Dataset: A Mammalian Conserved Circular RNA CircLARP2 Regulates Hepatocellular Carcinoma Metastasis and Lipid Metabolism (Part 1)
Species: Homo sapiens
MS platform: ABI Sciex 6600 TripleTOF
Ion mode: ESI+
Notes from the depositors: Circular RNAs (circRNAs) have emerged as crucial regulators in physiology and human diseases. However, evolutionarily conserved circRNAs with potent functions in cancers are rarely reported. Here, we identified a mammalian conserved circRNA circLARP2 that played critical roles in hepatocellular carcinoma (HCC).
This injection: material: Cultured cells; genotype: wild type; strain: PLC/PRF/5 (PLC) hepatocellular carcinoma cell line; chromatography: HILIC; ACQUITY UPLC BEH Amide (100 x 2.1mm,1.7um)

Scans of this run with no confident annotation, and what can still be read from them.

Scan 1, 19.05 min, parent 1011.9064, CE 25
80.9481 1
81.0700 1 C6H9+
161.1327 1 C12H17+
367.3340 1
389.3376 2
617.5196 1
643.5390 2
645.5567 10 C43H74NaO2+
671.5756 3 C45H76NaO2+
673.5929 1 C47H77O2+
729.6511 1 C49H86NaO2+
755.6674 1 C51H88NaO2+
757.6797 1
1011.9058 100 C67H120NaO4+ precursor
What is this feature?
Likely formula C67H120O4 ([M+Na]+, ion C67H120NaO4+). Another ion of the same compound would help confirm this.

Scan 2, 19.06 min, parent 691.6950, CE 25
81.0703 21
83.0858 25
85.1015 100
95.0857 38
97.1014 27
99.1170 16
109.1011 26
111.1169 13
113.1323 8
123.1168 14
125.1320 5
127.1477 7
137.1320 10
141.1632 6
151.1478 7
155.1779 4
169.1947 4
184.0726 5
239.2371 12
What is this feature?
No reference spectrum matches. Candidate ion formulas, none certain: C46H91O3+ 0.91. If right, neutral C46H90O3, [M+H]+. Assuming C46H91O3+: assigned ions: 239.2371 C16H31O+, 169.1947 C12H25+, 151.1478 C11H19+, 141.1632 C10H21+, 137.1320 C10H17+, 127.1477 C9H19+, 125.1320 C9H17+, 123.1168 C9H15+, 113.1323 C8H17+, 111.1169 C8H15+, 109.1011 C8H13+, 99.1170 C7H15+, 97.1014 C7H13+, 95.0857 C7H11+, 85.1015 C6H13+, 83.0858 C6H11+, 81.0703 C6H9+. The spectrum may be mixed.

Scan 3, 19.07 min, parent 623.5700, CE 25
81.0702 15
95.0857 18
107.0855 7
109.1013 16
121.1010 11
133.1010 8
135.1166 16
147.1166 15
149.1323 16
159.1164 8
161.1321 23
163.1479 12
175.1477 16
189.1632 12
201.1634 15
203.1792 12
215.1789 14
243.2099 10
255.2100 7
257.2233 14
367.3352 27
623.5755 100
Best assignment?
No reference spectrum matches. Candidate ion formulas, none certain: C38H75N2O4+ 0.73. Assuming C38H75N2O4+: peaks explained: 257.2233 C14H29N2O2+, 255.2100 C19H27+, 243.2099 C18H27+, 215.1789 C16H23+, 203.1792 C15H23+, 201.1634 C15H21+, 189.1632 C14H21+, 175.1477 C13H19+, 163.1479 C12H19+, 161.1321 C12H17+, 159.1164 C12H15+, 149.1323 C11H17+, 147.1166 C11H15+, 135.1166 C10H15+, 133.1010 C10H13+, 121.1010 C9H13+, 109.1013 C8H13+, 107.0855 C8H11+, 95.0857 C7H11+, 81.0702 C6H9+.

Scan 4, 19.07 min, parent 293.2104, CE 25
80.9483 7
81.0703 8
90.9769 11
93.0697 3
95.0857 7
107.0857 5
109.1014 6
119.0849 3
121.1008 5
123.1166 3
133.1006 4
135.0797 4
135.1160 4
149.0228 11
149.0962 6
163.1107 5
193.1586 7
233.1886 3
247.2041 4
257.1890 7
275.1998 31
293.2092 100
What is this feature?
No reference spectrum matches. No confident formula. Losses from the precursor: H2O to 275.1998, 2 H2O to 257.1890. Fragments with one fitting formula: 149.0962 C10H13O+, 123.1166 C9H15+, 121.1008 C9H13+, 109.1014 C8H13+, 107.0857 C8H11+, 95.0857 C7H11+, 93.0697 C7H9+, 81.0703 C6H9+.

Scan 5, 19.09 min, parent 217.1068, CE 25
80.9482 71
83.0495 3 C5H7O+ loss of C5H10O4
83.0859 3 C6H11+ loss of C4H6O5
89.0600 7 C4H9O2+ loss of C6H8O3
90.9769 25
95.0858 3 C7H11+ loss of C3H6O5
101.0598 4 C5H9O2+ loss of C5H8O3
111.0441 27 C6H7O2+ loss of C4H10O3
121.1012 4 C9H13+ loss of CH4O5
129.0544 9 C6H9O3+ loss of C4H8O2
133.1008 4
135.1164 6
143.0698 3 C7H11O3+ loss of C3H6O2
147.1165 4
155.0699 69 C8H11O3+ loss of C2H6O2
161.1320 5
173.0804 61 C8H13O4+ loss of C2H4O
199.0957 10 C10H15O4+ loss of H2O
217.1060 100 C10H17O5+ precursor
Which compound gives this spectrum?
Likely formula C10H16O5 ([M+H]+, ion C10H17O5+).
Ranked candidates: Lactone G (AA-DEG), O=C1CCCCC(=O)OCCOCCO1 as [M+H]+ 0.29 | bis(2-hydroxyethyl) hexanedioate, O=C(CCCCC(=O)OCCO)OCCO as [M+H-H2O]+ 0.05 | other 0.66

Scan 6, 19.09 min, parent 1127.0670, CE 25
81.0701 8 C6H9+
83.0859 9 C6H11+
95.0858 9 C7H11+
97.1014 9 C7H13+
109.1012 6 C8H13+
111.1170 5 C8H15+
265.2520 5 C18H33O+
377.3766 10
687.6285 9 C45H83O4+
715.6580 100 C47H87O4+
717.6726 4
743.6893 11 C49H91O4+
827.7831 46 C55H103O4+
Which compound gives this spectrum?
Likely formula C73H136O6 ([M+NH4]+, ion C73H140NO6+). Class: Glycerolipids.

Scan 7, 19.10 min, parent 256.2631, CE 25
80.9483 2
81.0700 1 C6H9+ loss of C10H25NO
82.9451 1
88.0761 2 C4H10NO+ loss of C12H24
95.0856 1 C7H11+ loss of C9H23NO
102.0916 1 C5H12NO+ loss of C11H22
109.1008 1 C8H13+ loss of C8H21NO
129.9871 1
135.1162 1 C10H15+ loss of C6H19NO
147.1162 1
161.1314 1
215.1273 1
256.2627 100 C16H34NO+ precursor
Annotation?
Likely formula C16H33NO ([M+H]+, ion C16H34NO+). Class: Fatty Acyls.

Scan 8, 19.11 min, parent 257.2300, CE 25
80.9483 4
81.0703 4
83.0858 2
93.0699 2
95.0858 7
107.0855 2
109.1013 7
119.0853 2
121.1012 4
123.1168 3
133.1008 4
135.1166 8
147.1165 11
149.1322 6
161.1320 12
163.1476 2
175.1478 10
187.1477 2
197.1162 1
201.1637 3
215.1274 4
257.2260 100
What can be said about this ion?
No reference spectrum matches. No confident formula. Fragments with one fitting formula: 83.0858 C6H11+.

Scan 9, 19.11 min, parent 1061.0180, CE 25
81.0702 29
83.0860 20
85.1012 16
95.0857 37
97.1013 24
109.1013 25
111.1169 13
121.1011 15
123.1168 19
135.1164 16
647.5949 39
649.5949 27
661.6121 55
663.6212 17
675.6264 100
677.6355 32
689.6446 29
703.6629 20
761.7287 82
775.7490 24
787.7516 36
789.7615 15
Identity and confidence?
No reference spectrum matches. No confident formula. Fragments with one fitting formula: 135.1164 C10H15+, 123.1168 C9H15+, 121.1011 C9H13+, 111.1169 C8H15+, 109.1013 C8H13+, 97.1013 C7H13+, 95.0857 C7H11+, 85.1012 C6H13+, 83.0860 C6H11+, 81.0702 C6H9+.

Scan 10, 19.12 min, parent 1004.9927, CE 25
81.0702 14 C6H9+
83.0859 19 C6H11+
85.1015 80 C6H13+
95.0858 20 C7H11+
97.1014 25 C7H13+
99.1170 16 C7H15+
109.1013 13 C8H13+
111.1167 13 C8H15+
113.1325 11 C8H17+
563.5383 13 C37H71O3+
565.5516 15
591.5698 63 C39H75O3+
593.5846 19
619.6008 16 C41H79O3+
649.6472 12
677.6790 12 C45H89O3+
705.7109 74 C47H93O3+
717.6730 36
718.6766 12
719.6843 15
731.7244 100
745.7029 13
Annotation?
Tentative composition C65H130NO5+.

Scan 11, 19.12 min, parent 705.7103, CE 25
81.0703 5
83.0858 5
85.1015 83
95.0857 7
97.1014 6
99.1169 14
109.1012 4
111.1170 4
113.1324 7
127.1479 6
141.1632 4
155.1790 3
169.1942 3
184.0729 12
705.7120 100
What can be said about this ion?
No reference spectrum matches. Candidate ion formulas, none certain: C47H93O3+ 0.88. If right, neutral C47H92O3, [M+H]+. Assuming C47H93O3+: main product ions: 169.1942 C12H25+, 155.1790 C11H23+, 141.1632 C10H21+, 127.1479 C9H19+, 113.1324 C8H17+, 111.1170 C8H15+, 109.1012 C8H13+, 99.1169 C7H15+, 97.1014 C7H13+, 95.0857 C7H11+, 85.1015 C6H13+, 83.0858 C6H11+, 81.0703 C6H9+.

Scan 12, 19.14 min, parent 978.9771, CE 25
85.1015 40 C6H13+
95.0856 5 C7H11+
97.1010 4 C7H13+
99.1169 8 C7H15+
127.1476 4 C9H19+
214.0054 4
565.5542 49 C37H73O3+
593.5882 7 C39H77O3+
677.6750 5
691.6581 29
705.7102 100 C47H93O3+
Best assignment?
Tentative composition C63H128NO5+.

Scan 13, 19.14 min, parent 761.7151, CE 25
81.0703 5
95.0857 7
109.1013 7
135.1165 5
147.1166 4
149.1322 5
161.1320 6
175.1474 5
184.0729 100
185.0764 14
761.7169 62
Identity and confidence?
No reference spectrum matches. No confident formula. Fragments with one fitting formula: 135.1165 C10H15+, 109.1013 C8H13+, 95.0857 C7H11+, 81.0703 C6H9+.

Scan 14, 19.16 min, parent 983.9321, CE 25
85.1014 1 C6H13+
565.5559 1 C37H73O3+
587.5388 1 C37H72NaO3+
983.9319 100 C63H124NaO5+ precursor
Which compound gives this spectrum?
Tentative composition C63H124NaO5+.

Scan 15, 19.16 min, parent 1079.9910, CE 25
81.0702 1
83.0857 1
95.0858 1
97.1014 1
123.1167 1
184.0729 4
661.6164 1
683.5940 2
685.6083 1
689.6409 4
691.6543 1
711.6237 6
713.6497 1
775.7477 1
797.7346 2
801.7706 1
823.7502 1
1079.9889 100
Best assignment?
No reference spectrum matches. No confident formula. Fragments with one fitting formula: 123.1167 C9H15+, 97.1014 C7H13+, 95.0858 C7H11+, 83.0857 C6H11+, 81.0702 C6H9+.

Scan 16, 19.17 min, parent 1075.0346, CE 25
81.0703 9 C6H9+
83.0859 8 C6H11+
85.1015 7 C6H13+
95.0858 12 C7H11+
97.1014 9 C7H13+
109.1013 8 C8H13+
111.1168 5 C8H15+
123.1168 5 C9H15+
265.2522 4 C18H33O+
661.6113 34 C43H81O4+
663.6269 15 C43H83O4+
689.6428 100 C45H85O4+
691.6577 15
717.6741 11 C47H89O4+
775.7526 42 C51H99O4+
801.7677 19 C53H101O4+
803.7844 7 C53H103O4+
Best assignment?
Tentative composition C69H136NO6+.

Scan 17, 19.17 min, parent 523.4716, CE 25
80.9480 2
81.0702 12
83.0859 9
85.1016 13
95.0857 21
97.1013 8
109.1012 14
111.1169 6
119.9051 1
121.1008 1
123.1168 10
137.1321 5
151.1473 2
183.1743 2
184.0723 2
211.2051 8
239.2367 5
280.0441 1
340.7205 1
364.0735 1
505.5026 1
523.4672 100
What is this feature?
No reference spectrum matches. Candidate ion formulas, none certain: C33H63O4+ 0.82; C34H59N4+ 0.08. If right, neutral C33H62O4, [M+H]+. Assuming C33H63O4+: main product ions: 239.2367 C16H31O+, 211.2051 C14H27O+, 183.1743 C12H23O+, 151.1473 C11H19+, 137.1321 C10H17+, 123.1168 C9H15+, 121.1008 C9H13+, 111.1169 C8H15+, 109.1012 C8H13+, 97.1013 C7H13+, 95.0857 C7H11+, 85.1016 C6H13+, 83.0859 C6H11+, 81.0702 C6H9+.

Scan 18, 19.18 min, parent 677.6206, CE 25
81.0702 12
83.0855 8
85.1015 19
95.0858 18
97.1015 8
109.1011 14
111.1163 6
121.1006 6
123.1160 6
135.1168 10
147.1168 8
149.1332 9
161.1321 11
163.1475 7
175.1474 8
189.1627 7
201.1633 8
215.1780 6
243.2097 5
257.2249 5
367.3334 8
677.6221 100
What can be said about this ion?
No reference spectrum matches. Candidate ion formulas, none certain: C47H81O2+ 0.84. If right, neutral C47H80O2, [M+H]+. Assuming C47H81O2+: assigned ions: 201.1633 C15H21+, 175.1474 C13H19+, 163.1475 C12H19+, 161.1321 C12H17+, 149.1332 C11H17+, 147.1168 C11H15+, 135.1168 C10H15+, 123.1160 C9H15+, 121.1006 C9H13+, 111.1163 C8H15+, 109.1011 C8H13+, 97.1015 C7H13+, 95.0858 C7H11+, 85.1015 C6H13+, 83.0855 C6H11+, 81.0702 C6H9+.

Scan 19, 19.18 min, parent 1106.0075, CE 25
83.0858 1 C6H11+
90.0566 1
95.0855 1 C7H11+
111.1169 1 C8H15+
687.6252 1 C43H84NaO4+
709.6086 2 C45H82NaO4+
711.6293 3 C47H83O4+
715.6516 1
717.6711 1 C45H90NaO4+
737.6391 2
739.6542 3
799.6494 1
801.7755 1
823.7507 2 C53H100NaO4+
1106.0045 100 C71H134NaO6+ precursor
What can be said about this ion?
Tentative composition C71H134NaO6+.

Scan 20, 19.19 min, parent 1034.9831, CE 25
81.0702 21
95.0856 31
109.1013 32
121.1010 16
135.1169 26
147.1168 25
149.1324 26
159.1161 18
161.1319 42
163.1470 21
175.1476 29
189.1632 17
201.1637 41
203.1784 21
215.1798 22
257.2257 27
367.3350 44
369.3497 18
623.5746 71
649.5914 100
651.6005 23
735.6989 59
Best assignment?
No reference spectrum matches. No confident formula. Fragments with one fitting formula: 149.1324 C11H17+, 147.1168 C11H15+, 135.1169 C10H15+, 121.1010 C9H13+, 109.1013 C8H13+, 95.0856 C7H11+, 81.0702 C6H9+.

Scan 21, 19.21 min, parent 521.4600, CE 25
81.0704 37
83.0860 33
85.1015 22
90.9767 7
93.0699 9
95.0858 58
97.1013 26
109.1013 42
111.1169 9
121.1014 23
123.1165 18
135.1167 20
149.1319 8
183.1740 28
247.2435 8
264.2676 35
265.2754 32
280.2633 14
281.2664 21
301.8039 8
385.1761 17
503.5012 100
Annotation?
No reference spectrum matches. No confident formula. Fragments with one fitting formula: 135.1167 C10H15+, 123.1165 C9H15+, 121.1014 C9H13+, 111.1169 C8H15+, 109.1013 C8H13+, 97.1013 C7H13+, 95.0858 C7H11+, 93.0699 C7H9+, 85.1015 C6H13+, 83.0860 C6H11+, 81.0704 C6H9+.

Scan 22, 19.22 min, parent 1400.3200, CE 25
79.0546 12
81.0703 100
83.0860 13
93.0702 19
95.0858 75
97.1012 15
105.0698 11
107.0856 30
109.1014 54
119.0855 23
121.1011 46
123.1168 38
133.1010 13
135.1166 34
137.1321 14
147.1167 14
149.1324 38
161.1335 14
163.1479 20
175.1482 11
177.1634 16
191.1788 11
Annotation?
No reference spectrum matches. No confident formula. Fragments with one fitting formula: 163.1479 C12H19+, 149.1324 C11H17+, 147.1167 C11H15+, 137.1321 C10H17+, 135.1166 C10H15+, 133.1010 C10H13+, 123.1168 C9H15+, 121.1011 C9H13+, 119.0855 C9H11+, 109.1014 C8H13+, 107.0856 C8H11+, 105.0698 C8H9+, 97.1012 C7H13+, 95.0858 C7H11+, 93.0702 C7H9+, 83.0860 C6H11+, 81.0703 C6H9+, 79.0546 C6H7+.
